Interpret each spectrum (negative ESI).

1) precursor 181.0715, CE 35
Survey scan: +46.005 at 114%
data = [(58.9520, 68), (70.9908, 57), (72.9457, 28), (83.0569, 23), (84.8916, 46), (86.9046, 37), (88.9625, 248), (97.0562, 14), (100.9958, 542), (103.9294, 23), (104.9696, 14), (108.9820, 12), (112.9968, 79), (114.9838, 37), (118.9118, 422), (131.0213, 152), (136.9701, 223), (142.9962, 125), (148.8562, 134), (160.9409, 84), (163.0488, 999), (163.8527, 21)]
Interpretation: Composition C6H13O6-; not identified further. A better scan would help confirm this. Some main peaks are unassigned, so the spectrum may be mixed. tR 6.5 min.

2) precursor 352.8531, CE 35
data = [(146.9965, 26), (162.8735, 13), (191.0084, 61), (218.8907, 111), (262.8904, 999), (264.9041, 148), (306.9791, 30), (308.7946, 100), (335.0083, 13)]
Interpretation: Reads as inorganic or metal-containing ion. A better scan would help confirm this. (p = 0.78). tR 6.5 min.

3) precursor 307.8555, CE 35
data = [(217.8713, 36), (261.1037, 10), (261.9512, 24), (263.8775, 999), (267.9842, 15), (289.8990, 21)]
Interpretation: Reads as inorganic or metal-containing ion. (p = 0.65). tR 6.5 min.

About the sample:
Listed for the study as a whole: Petroselinum crispum, blank sample
Instrument: LTQ-FT (Thermo Fisher Scientific)
Sample metadata: treatment: cultivation shelf grown; organism: Petroselinum crispum; cultivar: Paramount; tissue: root
Study: LC-MS analysis of parsley
